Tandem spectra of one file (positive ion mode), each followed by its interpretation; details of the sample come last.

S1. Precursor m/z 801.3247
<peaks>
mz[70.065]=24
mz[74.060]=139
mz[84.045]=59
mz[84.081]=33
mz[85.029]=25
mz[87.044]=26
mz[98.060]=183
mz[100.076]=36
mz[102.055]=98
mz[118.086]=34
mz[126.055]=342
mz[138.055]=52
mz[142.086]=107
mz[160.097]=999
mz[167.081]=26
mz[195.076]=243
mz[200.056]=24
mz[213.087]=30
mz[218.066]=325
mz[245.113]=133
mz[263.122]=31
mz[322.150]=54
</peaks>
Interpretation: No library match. No formula scored well. By mass alone: 160.097 C7H14NO3+, 142.086 C7H12NO2+, 138.055 C7H8NO2+, 126.055 C6H8NO2+, 102.055 C4H8NO2+, 98.060 C5H8NO+, 84.045 C4H6NO+, 74.060 C3H8NO+. Eluted at 0.5 min.

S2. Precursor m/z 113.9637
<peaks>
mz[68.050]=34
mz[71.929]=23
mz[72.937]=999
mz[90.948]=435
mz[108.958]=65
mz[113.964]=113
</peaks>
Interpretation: Probably not a sample metabolite as such: iron adduct ion, FeC2H4NO+. Confidence 0.97. Eluted at 0.5 min.

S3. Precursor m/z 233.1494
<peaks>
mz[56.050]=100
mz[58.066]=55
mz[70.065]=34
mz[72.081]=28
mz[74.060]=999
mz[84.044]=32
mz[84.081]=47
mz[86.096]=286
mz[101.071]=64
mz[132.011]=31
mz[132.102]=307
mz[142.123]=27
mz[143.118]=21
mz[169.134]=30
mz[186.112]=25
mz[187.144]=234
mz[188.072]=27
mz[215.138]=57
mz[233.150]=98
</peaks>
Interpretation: C10H21N2O4+; most likely C10H20N2O4 as [M+H]+. No structure assigned. Likely class: Carboxylic acids and derivatives. Confidence 0.99. Eluted at 0.5 min.
Possible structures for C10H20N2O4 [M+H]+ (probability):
Threonylleucine, CC(C)CC(NC(=O)C(N)C(C)O)C(=O)O (0.30)
Thr-Ile, CCC(C)C(NC(=O)C(N)C(C)O)C(=O)O (0.10)
not listed (0.60)
Annotated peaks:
56.050 = C3H6N+
58.066 = C3H8N+
74.060 = C3H8NO+
84.081 = C5H10N+
86.096 = C5H12N+
101.071 = C4H9N2O+
132.102 = C6H14NO2+
187.144 = C9H19N2O2+ (loss of CH2O2)
215.138 = C10H19N2O3+ (loss of H2O)
233.150 = C10H21N2O4+ precursor

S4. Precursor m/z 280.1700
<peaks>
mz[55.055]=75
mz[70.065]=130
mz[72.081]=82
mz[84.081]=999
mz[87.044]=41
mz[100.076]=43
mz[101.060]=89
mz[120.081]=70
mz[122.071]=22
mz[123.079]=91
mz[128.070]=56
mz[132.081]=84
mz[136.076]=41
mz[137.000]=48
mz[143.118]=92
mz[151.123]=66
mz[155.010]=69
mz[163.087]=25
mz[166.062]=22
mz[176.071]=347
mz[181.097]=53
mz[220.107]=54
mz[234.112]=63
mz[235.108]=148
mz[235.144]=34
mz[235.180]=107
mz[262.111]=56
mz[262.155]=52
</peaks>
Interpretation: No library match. No formula scored well. By mass alone: 143.118 C7H15N2O+, 132.081 C9H10N+, 120.081 C8H10N+, 101.060 C5H9O2+, 84.081 C5H10N+, 72.081 C4H10N+, 70.065 C4H8N+, 55.055 C4H7+. Often a marker: 84.081 (lysine or pipecolate immonium); isomers are possible. Eluted at 0.5 min.

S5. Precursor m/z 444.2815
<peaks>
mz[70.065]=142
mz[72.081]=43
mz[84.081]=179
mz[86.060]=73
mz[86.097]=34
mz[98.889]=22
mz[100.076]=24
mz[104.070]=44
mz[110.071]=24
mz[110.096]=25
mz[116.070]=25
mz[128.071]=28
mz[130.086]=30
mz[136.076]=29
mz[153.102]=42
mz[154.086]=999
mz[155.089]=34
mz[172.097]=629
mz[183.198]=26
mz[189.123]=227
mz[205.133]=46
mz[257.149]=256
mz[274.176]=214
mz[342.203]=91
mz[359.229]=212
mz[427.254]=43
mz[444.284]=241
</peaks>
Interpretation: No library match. No formula scored well. By mass alone: 172.097 C8H14NO3+, 154.086 C8H12NO2+, 86.060 C4H8NO+, 84.081 C5H10N+, 70.065 C4H8N+. Often a marker: 84.081 (lysine or pipecolate immonium); isomers are possible. Eluted at 0.5 min.

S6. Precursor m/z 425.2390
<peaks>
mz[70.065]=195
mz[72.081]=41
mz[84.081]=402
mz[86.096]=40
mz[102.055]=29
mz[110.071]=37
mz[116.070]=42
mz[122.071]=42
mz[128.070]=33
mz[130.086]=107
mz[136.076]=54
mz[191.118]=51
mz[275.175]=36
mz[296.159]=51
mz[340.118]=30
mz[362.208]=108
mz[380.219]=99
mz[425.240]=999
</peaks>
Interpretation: C20H33N4O6+; most likely C10H16N2O3 as [2M+H]+. No structure assigned. Another ion of the same compound would help confirm this. Confidence 0.77. Eluted at 0.6 min.
Annotated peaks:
70.065 = C4H8N+
72.081 = C4H10N+
84.081 = C5H10N+
86.096 = C5H12N+
102.055 = C4H8NO2+
110.071 = C5H8N3+
116.070 = C5H10NO2+
122.071 = C6H8N3+
128.070 = C6H10NO2+
130.086 = C6H12NO2+
136.076 = C8H10NO+
191.118 = C11H15N2O+
275.175 = C16H23N2O2+
296.159 = C14H22N3O4+
362.208 = C19H28N3O4+ (loss of CH5NO2)
380.219 = C19H30N3O5+ (loss of CH3NO)
425.240 = C20H33N4O6+ precursor

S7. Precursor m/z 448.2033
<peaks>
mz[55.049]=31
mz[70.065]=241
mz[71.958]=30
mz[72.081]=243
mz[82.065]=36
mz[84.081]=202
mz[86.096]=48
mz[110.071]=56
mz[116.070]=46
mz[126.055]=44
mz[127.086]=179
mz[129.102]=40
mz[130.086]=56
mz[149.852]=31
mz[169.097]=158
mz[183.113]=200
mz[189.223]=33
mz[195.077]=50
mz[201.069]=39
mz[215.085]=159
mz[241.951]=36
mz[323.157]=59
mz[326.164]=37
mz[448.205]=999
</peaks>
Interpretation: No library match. No formula scored well. By mass alone: 169.097 C8H13N2O2+, 130.086 C6H12NO2+, 129.102 C6H13N2O+, 126.055 C6H8NO2+, 116.070 C5H10NO2+, 110.071 C5H8N3+, 86.096 C5H12N+, 84.081 C5H10N+, 82.065 C5H8N+, 72.081 C4H10N+, 70.065 C4H8N+. Often a marker: 110.071 (histidine immonium), 86.096 (leucine or isoleucine immonium), 84.081 (lysine or pipecolate immonium); isomers are possible. Eluted at 0.6 min.

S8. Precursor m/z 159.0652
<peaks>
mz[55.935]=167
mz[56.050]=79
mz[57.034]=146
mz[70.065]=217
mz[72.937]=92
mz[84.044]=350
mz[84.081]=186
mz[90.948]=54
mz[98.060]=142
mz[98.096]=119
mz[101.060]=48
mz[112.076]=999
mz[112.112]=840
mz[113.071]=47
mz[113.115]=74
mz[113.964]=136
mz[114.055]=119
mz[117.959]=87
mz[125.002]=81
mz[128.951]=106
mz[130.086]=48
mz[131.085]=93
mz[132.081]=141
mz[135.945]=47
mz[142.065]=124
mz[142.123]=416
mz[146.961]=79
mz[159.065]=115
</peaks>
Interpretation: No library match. No formula scored well. By mass alone: 114.055 C5H8NO2+, 98.060 C5H8NO+, 84.044 C4H6NO+, 57.034 C3H5O+, 56.050 C3H6N+. Often a marker: 84.044 (glutamate or glutamine fragment); isomers are possible. Eluted at 0.6 min.

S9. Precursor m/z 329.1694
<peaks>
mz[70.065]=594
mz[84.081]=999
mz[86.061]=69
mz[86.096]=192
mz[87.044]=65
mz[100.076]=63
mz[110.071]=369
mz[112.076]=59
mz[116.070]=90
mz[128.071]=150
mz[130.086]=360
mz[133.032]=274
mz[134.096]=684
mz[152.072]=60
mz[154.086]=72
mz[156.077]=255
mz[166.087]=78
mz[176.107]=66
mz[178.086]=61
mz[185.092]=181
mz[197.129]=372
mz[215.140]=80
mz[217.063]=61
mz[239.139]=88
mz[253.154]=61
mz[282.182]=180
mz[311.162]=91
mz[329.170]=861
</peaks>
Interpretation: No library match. Tentative formulas, best first: C15H25N2O6+ (score 0.50, explains 77%). Top candidate: [M+H]+ of C15H24N2O6. Under C15H25N2O6+: peaks explained: 253.154 C13H21N2O3+, 239.139 C12H19N2O3+, 215.140 C10H19N2O3+, 197.129 C10H17N2O2+, 185.092 C8H13N2O3+, 178.086 C10H12NO2+, 176.107 C11H14NO+, 166.087 C9H12NO2+, 154.086 C8H12NO2+, 152.072 C8H10NO2+, 134.096 C9H12N+, 130.086 C6H12NO2+, 128.071 C6H10NO2+, 116.070 C5H10NO2+, 100.076 C5H10NO+, 87.044 C4H7O2+, 86.096 C5H12N+, 86.061 C4H8NO+, 84.081 C5H10N+, 70.065 C4H8N+. Eluted at 0.6 min.

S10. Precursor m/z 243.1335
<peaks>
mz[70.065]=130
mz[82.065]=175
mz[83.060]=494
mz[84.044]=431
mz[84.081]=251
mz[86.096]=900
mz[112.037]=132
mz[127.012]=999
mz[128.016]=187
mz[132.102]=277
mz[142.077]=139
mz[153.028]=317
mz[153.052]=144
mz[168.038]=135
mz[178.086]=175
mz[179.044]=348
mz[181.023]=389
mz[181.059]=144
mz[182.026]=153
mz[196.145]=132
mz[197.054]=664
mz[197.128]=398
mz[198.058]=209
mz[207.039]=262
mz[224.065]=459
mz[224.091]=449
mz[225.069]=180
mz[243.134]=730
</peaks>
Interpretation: Composition C11H19N2O4+; not identified further. This scan alone may not settle the call. Eluted at 0.6 min.

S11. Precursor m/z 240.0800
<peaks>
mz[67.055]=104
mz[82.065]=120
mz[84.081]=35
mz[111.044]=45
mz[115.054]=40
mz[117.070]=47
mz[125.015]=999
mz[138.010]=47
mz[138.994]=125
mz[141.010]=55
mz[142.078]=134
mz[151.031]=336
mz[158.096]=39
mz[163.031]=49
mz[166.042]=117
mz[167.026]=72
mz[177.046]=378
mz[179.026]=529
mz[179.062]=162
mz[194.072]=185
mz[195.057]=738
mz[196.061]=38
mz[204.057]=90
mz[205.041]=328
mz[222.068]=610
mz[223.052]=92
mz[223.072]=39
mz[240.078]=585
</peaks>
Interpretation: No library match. No formula scored well. By mass alone: 82.065 C5H8N+, 67.055 C5H7+. Eluted at 0.6 min.

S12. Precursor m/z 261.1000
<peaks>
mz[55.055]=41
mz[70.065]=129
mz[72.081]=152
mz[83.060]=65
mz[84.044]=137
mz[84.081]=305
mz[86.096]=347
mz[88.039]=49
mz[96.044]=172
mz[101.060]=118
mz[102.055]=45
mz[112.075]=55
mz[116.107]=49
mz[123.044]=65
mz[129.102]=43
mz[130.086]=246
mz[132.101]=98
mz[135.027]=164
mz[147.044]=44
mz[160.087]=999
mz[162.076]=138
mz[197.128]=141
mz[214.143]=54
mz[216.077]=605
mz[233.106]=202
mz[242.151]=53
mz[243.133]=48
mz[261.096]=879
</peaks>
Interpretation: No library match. No formula scored well. Precursor loses CO to 233.106. By mass alone: 130.086 C6H12NO2+, 123.044 C7H7O2+, 112.075 C6H10NO+, 101.060 C5H9O2+, 96.044 C5H6NO+, 86.096 C5H12N+, 84.081 C5H10N+, 84.044 C4H6NO+, 83.060 C4H7N2+, 72.081 C4H10N+, 70.065 C4H8N+. Often a marker: 86.096 (leucine or isoleucine immonium), 84.081 (lysine or pipecolate immonium); isomers are possible. Eluted at 0.6 min.

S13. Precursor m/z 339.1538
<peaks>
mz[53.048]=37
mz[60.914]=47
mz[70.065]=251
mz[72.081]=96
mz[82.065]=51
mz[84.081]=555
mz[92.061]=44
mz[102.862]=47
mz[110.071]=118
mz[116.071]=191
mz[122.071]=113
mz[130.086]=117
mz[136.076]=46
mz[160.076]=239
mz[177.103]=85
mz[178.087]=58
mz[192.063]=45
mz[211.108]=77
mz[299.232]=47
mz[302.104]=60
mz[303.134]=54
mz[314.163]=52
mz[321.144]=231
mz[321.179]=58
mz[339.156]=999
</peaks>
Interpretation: C16H23N2O6+; most likely C16H22N2O6 as [M+H]+. No structure assigned. Confidence 0.78. Eluted at 0.6 min.
Annotated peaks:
70.065 = C4H8N+
72.081 = C4H10N+
82.065 = C5H8N+
84.081 = C5H10N+
116.071 = C5H10NO2+
130.086 = C6H12NO2+
136.076 = C8H10NO+
160.076 = C10H10NO+
177.103 = C10H13N2O+
178.087 = C10H12NO2+
211.108 = C10H15N2O3+
303.134 = C16H19N2O4+ (loss of 2 H2O)
321.144 = C16H21N2O5+ (loss of H2O)
339.156 = C16H23N2O6+ precursor

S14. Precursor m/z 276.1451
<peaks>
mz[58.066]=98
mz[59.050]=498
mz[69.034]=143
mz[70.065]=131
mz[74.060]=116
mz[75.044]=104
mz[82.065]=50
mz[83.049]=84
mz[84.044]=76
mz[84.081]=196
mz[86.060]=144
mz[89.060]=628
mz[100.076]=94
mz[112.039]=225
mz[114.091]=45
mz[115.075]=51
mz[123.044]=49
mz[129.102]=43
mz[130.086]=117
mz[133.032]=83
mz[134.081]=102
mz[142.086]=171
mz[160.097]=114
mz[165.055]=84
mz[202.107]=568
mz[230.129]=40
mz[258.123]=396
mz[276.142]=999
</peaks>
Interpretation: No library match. No formula scored well. Precursor loses C6H10O4 to 130.086. By mass alone: 160.097 C7H14NO3+, 142.086 C7H12NO2+, 134.081 C5H12NO3+, 130.086 C6H12NO2+, 129.102 C6H13N2O+, 115.075 C6H11O2+, 114.091 C6H12NO+, 112.039 C5H6NO2+, 100.076 C5H10NO+, 89.060 C4H9O2+, 86.060 C4H8NO+, 84.081 C5H10N+, 84.044 C4H6NO+, 83.049 C5H7O+, 82.065 C5H8N+, 75.044 C3H7O2+, 74.060 C3H8NO+, 70.065 C4H8N+, 69.034 C4H5O+, 59.050 C3H7O+, 58.066 C3H8N+. Often a marker: 89.060 (polyethylene glycol unit), 84.081 (lysine or pipecolate immonium), 70.065 (proline immonium); isomers are possible. Eluted at 0.6 min.

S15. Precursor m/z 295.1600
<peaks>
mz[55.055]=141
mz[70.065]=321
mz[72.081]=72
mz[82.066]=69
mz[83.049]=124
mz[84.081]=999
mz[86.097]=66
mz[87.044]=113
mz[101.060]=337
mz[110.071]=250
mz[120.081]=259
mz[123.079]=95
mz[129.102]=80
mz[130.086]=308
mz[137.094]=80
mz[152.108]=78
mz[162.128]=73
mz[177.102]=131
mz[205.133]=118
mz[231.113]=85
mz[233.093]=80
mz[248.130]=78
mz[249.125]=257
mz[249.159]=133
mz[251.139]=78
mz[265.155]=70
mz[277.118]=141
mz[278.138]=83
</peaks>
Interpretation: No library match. No formula scored well. By mass alone: 162.128 C11H16N+, 130.086 C6H12NO2+, 120.081 C8H10N+, 110.071 C5H8N3+, 87.044 C4H7O2+, 86.097 C5H12N+, 84.081 C5H10N+, 83.049 C5H7O+, 72.081 C4H10N+, 70.065 C4H8N+, 55.055 C4H7+. Often a marker: 120.081 (phenylalanine immonium), 110.071 (histidine immonium), 84.081 (lysine or pipecolate immonium); isomers are possible. Eluted at 0.6 min.

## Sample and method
Organism: Mus musculus
Instrument: Q Exactive
Study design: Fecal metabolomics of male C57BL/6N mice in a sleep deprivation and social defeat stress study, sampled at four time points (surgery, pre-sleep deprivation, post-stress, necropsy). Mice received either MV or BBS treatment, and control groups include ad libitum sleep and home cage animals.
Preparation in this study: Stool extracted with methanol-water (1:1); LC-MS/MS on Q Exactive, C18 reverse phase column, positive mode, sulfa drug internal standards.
Material: stool
Latitude and longitude as deposited: 42.06 N, 87.67 W
Strain: C57BL/6N
Method: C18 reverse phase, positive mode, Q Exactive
Sleep: sleep deprivation
Time: surgery
Extract: methanol-water (1:1)
Treatment: MV
Data set: ONR Primary - Stool
Tags: sleep, GNPS, ONR, Stool, Metabolomics
Repository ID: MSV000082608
